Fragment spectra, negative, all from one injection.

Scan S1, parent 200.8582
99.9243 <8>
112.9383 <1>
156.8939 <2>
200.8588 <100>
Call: Likely inorganic or metal-containing ion. This scan alone may not settle the call. (p = 0.78). Elutes at 124 s. Collision energy 21.5.

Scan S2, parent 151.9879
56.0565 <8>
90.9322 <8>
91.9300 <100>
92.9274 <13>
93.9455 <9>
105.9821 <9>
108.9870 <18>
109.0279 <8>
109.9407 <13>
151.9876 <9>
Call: Likely inorganic or metal-containing ion. (p = 0.80). Elutes at 125 s. Collision energy 21.5.

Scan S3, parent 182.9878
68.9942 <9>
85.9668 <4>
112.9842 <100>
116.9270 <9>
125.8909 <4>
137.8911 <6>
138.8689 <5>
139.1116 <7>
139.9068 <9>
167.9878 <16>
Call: Likely inorganic or metal-containing ion. (p = 0.80). Elutes at 125 s. Collision energy 21.5.

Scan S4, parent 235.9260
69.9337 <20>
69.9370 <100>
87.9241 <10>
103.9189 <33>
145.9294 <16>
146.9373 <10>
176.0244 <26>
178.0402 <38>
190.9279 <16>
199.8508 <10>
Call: Likely inorganic or metal-containing ion. (p = 0.80). Elutes at 126 s. Collision energy 21.5.

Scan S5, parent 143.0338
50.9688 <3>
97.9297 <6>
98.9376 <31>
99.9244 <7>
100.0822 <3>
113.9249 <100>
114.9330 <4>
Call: Likely inorganic or metal-containing ion. (p = 0.80) The spectrum may be mixed. Elutes at 127 s. Collision energy 21.5.

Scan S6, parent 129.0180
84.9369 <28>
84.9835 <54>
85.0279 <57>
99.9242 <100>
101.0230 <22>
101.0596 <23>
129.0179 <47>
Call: Likely inorganic or metal-containing ion. (p = 0.80) The spectrum may be mixed. Elutes at 128 s. Collision energy 21.5.

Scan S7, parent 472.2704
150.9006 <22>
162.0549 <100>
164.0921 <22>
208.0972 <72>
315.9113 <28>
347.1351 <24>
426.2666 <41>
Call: Ion formula probably C27H38NO6-. Elutes at 129 s. Collision energy 21.5.

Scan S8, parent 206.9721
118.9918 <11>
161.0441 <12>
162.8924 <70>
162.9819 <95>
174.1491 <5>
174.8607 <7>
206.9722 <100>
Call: Likely inorganic or metal-containing ion. (p = 0.80). Elutes at 129 s. Collision energy 21.5.

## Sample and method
Source: Solanum lycopersicum
Acquired on: Thermo Q Exactive Plus Orbitrap
Run details: method: C30 reversed phase, negative mode; material: roots; strain: Moneymaker; extract: isopropanol/chloroform/methanol lipid extraction; treatment: hypoxia (48 h waterlogging); chromatography: Reversed phase; Thermo Accucore C30 (150 x 2.1mm,2.6um)
Dataset: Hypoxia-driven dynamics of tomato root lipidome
